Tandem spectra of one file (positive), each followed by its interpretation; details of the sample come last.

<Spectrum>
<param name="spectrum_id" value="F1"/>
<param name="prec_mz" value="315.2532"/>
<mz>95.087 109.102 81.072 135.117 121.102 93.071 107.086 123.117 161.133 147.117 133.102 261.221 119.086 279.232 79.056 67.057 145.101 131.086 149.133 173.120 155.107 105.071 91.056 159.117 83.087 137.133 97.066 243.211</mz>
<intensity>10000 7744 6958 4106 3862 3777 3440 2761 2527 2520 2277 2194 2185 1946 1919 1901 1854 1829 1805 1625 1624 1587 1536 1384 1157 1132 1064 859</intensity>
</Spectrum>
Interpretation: C18H35O4+; most likely C18H34O4 as [M+H]+. No structure assigned. Confidence 0.90. Eluted at 5.9 min.
Peaks:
  95.087 C7H11+
  97.066 C6H9O+
  105.071 C8H9+
  107.086 C8H11+
  109.102 C8H13+
  119.086 C9H11+
  121.102 C9H13+
  123.117 C9H15+
  131.086 C10H11+
  133.102 C10H13+
  135.117 C10H15+
  137.133 C10H17+
  145.101 C11H13+
  147.117 C11H15+
  149.133 C11H17+
  155.107 C9H15O2+
  159.117 C12H15+
  161.133 C12H17+
  243.211 C18H27+ (loss of H8O4)
  261.221 C18H29O+ (loss of 3 H2O)
  279.232 C18H31O2+ (loss of 2 H2O)
Possible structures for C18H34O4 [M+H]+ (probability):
  11% 18-hydroxy-(9,10)-epoxy-octadecanoate, O=C(O)CCCCCCCC1OC1CCCCCCCCO
  89% not listed

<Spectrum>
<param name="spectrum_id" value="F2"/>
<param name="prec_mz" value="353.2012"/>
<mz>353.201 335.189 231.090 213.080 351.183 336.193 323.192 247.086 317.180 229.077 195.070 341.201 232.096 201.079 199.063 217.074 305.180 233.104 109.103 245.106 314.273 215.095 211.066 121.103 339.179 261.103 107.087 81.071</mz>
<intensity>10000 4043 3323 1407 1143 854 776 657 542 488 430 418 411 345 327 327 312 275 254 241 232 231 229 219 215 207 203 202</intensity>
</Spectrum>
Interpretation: Neutral losses: CH2O to 323.192, 2 H2O to 317.180. No confident formula. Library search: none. Eluted at 5.9 min.

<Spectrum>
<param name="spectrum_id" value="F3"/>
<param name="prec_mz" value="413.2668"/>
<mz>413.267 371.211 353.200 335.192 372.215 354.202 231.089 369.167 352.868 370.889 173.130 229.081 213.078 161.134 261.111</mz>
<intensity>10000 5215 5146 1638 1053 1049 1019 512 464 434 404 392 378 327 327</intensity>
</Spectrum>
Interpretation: The ion is C24H38NaO4+. A better scan would help confirm this. Much of the strong signal is not assigned to this ion. Eluted at 6.0 min.

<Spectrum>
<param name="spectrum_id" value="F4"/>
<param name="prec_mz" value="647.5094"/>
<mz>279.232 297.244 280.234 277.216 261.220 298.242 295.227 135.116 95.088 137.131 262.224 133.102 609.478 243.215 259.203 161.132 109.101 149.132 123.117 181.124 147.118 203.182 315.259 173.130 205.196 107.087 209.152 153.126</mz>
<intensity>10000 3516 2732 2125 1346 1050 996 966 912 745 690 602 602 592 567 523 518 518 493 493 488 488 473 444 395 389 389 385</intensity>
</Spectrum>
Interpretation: Best ion formula, uncertain: C36H71O9+. Confidence 0.57. Eluted at 6.4 min.
Peaks:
  109.101 C8H13+
  123.117 C9H15+
  133.102 C10H13+
  147.118 C11H15+
  149.132 C11H17+
  161.132 C12H17+
  181.124 C11H17O2+
  277.216 C18H29O2+
  279.232 C18H31O2+
  295.227 C18H31O3+
  297.244 C18H33O3+

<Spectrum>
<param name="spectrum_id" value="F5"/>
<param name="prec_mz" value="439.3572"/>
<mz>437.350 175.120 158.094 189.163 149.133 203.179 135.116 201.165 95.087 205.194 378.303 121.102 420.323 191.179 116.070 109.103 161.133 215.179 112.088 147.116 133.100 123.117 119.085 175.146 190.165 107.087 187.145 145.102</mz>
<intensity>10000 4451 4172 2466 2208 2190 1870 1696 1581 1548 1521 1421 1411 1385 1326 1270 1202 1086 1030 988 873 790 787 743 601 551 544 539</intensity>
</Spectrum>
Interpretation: The ion is C30H47O2+. A better scan would help confirm this. Much of the strong signal is not assigned to this ion. Eluted at 6.5 min.

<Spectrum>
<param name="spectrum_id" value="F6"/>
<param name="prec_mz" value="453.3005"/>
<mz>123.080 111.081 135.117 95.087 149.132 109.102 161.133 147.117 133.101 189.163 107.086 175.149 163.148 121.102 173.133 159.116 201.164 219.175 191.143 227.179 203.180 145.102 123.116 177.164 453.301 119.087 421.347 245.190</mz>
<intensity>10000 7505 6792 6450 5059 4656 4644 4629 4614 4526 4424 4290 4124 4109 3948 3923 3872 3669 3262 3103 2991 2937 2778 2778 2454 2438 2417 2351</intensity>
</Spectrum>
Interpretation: Best ion formula, uncertain: C29H41O4+. Confidence 0.69. Eluted at 6.7 min.
Peaks:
  107.086 C8H11+
  109.102 C8H13+
  111.081 C7H11O+
  119.087 C9H11+
  121.102 C9H13+
  123.080 C8H11O+
  123.116 C9H15+
  133.101 C10H13+
  135.117 C10H15+
  145.102 C11H13+
  147.117 C11H15+
  149.132 C11H17+
  159.116 C12H15+
  161.133 C12H17+
  163.148 C12H19+
  173.133 C13H17+
  175.149 C13H19+
  177.164 C13H21+
  191.143 C13H19O+
  201.164 C15H21+
  203.180 C15H23+
  219.175 C15H23O+
  227.179 C17H23+
  453.301 C29H41O4+ precursor

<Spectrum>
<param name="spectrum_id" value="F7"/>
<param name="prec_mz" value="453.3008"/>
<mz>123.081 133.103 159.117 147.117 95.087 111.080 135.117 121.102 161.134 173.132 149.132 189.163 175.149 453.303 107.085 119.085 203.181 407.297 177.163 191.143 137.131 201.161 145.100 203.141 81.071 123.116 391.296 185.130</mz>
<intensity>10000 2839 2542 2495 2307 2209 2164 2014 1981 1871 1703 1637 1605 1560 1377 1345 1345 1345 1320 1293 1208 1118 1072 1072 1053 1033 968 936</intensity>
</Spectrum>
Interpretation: C29H41O4+; most likely C29H40O4 as [M+H]+. No structure assigned. A better scan would help confirm this. Confidence 0.79. Eluted at 6.8 min.
Peaks:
  81.071 C6H9+
  95.087 C7H11+
  107.085 C8H11+
  111.080 C7H11O+
  121.102 C9H13+
  123.081 C8H11O+
  123.116 C9H15+
  133.103 C10H13+
  135.117 C10H15+
  147.117 C11H15+
  159.117 C12H15+
  175.149 C13H19+
  191.143 C13H19O+
  407.297 C28H39O2+ (loss of CH2O2)

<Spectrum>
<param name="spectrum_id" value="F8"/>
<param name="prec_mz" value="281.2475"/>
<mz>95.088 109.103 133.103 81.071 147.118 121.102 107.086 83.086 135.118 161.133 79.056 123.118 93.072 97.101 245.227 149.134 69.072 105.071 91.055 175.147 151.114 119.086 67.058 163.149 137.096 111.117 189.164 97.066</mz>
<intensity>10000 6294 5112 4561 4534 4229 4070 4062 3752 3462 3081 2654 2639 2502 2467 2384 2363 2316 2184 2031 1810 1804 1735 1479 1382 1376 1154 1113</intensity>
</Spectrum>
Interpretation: The ion is C18H33O2+. Eluted at 7.0 min.

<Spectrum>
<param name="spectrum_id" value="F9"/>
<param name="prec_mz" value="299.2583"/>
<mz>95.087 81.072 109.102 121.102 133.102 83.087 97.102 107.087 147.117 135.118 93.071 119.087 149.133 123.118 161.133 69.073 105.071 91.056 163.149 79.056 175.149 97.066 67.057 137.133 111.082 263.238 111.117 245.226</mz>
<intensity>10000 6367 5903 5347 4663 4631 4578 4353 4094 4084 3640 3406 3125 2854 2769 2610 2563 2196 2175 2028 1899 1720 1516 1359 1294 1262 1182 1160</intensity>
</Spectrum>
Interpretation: A weak lead: FA 18:1;O, C18H34O3, [M+H]+. Confidence 0.51. Eluted at 7.0 min.
Peaks:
  93.071 C7H9+
  95.087 C7H11+
  97.066 C6H9O+
  97.102 C7H13+
  105.071 C8H9+
  107.087 C8H11+
  109.102 C8H13+
  111.082 C7H11O+
  111.117 C8H15+
  119.087 C9H11+
  121.102 C9H13+
  123.118 C9H15+
  133.102 C10H13+
  135.118 C10H15+
  137.133 C10H17+
  147.117 C11H15+
  149.133 C11H17+
  161.133 C12H17+
  163.149 C12H19+
  263.238 C18H31O+ (loss of 2 H2O)

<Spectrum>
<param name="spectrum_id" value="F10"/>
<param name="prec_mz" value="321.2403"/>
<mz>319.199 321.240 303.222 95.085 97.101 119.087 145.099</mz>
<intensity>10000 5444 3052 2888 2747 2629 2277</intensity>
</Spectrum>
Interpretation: The ion is C18H34NaO3+. This ion alone may not settle the call. Eluted at 7.0 min.

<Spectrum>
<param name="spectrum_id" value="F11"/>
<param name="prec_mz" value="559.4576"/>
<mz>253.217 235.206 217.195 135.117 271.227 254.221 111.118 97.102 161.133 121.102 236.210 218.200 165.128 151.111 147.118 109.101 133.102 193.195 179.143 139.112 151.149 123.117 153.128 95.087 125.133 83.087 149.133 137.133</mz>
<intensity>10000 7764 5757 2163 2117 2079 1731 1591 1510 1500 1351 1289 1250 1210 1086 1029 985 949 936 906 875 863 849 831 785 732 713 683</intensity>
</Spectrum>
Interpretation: Best ion formula, uncertain: C32H63O7+. Confidence 0.53. Eluted at 7.0 min.
Peaks:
  95.087 C7H11+
  97.102 C7H13+
  109.101 C8H13+
  111.118 C8H15+
  121.102 C9H13+
  123.117 C9H15+
  125.133 C9H17+
  133.102 C10H13+
  135.117 C10H15+
  137.133 C10H17+
  139.112 C9H15O+
  147.118 C11H15+
  149.133 C11H17+
  151.111 C10H15O+
  151.149 C11H19+
  153.128 C10H17O+
  161.133 C12H17+
  165.128 C11H17O+
  179.143 C12H19O+
  193.195 C14H25+
  217.195 C16H25+
  235.206 C16H27O+
  253.217 C16H29O2+
  271.227 C16H31O3+
Possible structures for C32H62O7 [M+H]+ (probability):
  7% O=C(O)CCCCCCCCC(O)CCCCCCOC(=O)CCCCCCCCC(O)CCCCCCO
  6% O=C(O)CCCCCCCCC(CCCCCCO)OC(=O)CCCCCCCCC(O)CCCCCCO
  87% not listed

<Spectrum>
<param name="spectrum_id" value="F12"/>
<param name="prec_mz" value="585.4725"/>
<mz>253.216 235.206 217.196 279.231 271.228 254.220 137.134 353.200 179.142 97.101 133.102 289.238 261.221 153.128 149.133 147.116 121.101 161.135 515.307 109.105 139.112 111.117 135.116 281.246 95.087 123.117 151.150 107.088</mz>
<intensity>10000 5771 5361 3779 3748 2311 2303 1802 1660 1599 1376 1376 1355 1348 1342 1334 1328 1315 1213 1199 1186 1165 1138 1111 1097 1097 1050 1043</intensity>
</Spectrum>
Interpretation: Best ion formula, uncertain: C34H65O7+. Eluted at 7.3 min.
Peaks:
  97.101 C7H13+
  111.117 C8H15+
  121.101 C9H13+
  123.117 C9H15+
  133.102 C10H13+
  137.134 C10H17+
  139.112 C9H15O+
  147.116 C11H15+
  149.133 C11H17+
  153.128 C10H17O+
  217.196 C16H25+
  235.206 C16H27O+
  253.216 C16H29O2+
  271.228 C16H31O3+
  289.238 C16H33O4+

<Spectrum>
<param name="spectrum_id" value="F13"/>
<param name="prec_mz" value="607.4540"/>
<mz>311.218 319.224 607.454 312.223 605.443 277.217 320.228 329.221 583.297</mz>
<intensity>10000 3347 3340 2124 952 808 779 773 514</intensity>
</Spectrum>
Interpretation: The ion is C34H64NaO7+. A better scan would help confirm this. Eluted at 7.3 min.

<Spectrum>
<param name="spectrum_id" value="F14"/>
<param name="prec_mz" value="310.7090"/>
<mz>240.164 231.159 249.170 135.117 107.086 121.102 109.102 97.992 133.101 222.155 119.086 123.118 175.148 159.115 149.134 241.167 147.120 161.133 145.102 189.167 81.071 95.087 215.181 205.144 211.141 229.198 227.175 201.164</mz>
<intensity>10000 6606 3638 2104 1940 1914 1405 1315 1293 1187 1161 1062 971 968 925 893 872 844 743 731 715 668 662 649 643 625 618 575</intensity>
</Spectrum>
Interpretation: Fragments with one fitting formula: 109.102 C8H13+, 107.086 C8H11+. No confident formula. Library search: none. Eluted at 7.5 min.

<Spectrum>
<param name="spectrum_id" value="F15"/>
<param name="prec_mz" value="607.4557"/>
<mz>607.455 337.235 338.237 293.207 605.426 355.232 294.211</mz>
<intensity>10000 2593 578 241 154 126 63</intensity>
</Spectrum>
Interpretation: Best ion formula, uncertain: C34H64NaO7+. Eluted at 7.6 min.
Peaks:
  337.235 C18H34NaO4+
  607.455 C34H64NaO7+ precursor

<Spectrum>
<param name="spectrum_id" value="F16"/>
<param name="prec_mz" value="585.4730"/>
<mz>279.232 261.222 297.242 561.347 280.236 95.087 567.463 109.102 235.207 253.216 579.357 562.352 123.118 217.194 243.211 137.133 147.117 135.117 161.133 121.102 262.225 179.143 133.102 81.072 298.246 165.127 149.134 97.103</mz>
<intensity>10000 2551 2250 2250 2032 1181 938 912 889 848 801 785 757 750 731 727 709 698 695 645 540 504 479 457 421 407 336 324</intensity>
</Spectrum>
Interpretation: Best ion formula, uncertain: C34H65O7+. Eluted at 7.6 min.
Peaks:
  95.087 C7H11+
  109.102 C8H13+
  121.102 C9H13+
  123.118 C9H15+
  133.102 C10H13+
  135.117 C10H15+
  137.133 C10H17+
  147.117 C11H15+
  161.133 C12H17+
  179.143 C12H19O+
  235.207 C16H27O+
  243.211 C18H27+
  253.216 C16H29O2+
  261.222 C18H29O+
  279.232 C18H31O2+
  567.463 C34H63O6+ (loss of H2O)

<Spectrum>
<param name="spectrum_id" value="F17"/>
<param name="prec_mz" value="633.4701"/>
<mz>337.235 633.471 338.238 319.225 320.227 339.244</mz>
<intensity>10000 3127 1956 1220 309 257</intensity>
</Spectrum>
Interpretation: C36H66NaO7+; most likely C36H66O7 as [M+Na]+. No structure assigned. Confidence 0.71. Eluted at 7.8 min.
Peaks:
  319.225 C18H32NaO3+
  337.235 C18H34NaO4+
  633.471 C36H66NaO7+ precursor
Possible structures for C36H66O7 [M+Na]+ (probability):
  6% CCCCCC=CCC(O)C(O)CCCCCCCC(=O)OC(CCCCCCCC(=O)O)C(O)CC=CCCCCC (in silico)
  3% CCCCCC=CCC(O)C(O)CCCCCCCC(=O)OC(CC=CCCCCC)C(O)CCCCCCCC(=O)O (in silico)
  3% CCCCCCC(O)CC=CCCCCCCC(O)C(=O)OC(CCCCCCC=CCC(O)CCCCCC)C(=O)O (in silico)
  88% not listed

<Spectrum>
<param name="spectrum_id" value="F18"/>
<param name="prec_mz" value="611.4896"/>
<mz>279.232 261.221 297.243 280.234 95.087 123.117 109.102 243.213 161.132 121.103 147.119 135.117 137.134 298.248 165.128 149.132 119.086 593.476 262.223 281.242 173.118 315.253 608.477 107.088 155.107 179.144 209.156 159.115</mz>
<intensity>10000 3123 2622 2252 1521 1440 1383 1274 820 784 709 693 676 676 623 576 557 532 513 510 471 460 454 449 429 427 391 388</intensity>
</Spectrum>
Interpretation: Best ion formula, uncertain: C36H67O7+. This ion alone may not settle the call. Confidence 0.61. Eluted at 7.9 min.
Peaks:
  109.102 C8H13+
  119.086 C9H11+
  123.117 C9H15+
  135.117 C10H15+
  155.107 C9H15O2+
  161.132 C12H17+
  165.128 C11H17O+
  173.118 C9H17O3+
  179.144 C12H19O+
  261.221 C18H29O+
  279.232 C18H31O2+
  297.243 C18H33O3+

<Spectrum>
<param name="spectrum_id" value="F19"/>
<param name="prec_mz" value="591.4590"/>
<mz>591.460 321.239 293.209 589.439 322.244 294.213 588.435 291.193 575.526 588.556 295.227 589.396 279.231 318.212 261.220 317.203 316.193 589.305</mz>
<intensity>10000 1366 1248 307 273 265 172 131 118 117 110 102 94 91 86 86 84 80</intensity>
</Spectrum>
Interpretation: Best ion formula, uncertain: C34H64NaO6+. A better scan would help confirm this. Eluted at 8.3 min.

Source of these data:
Species: Mus musculus
Mass spectrometer: maXis
Preparation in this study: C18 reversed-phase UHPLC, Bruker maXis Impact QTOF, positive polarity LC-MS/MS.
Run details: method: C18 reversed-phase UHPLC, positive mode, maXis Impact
Project: SEED - Role of type I and type II natural killer T (NKT) cells in NASH (Non-alcoholic steatohepatitis)
Repository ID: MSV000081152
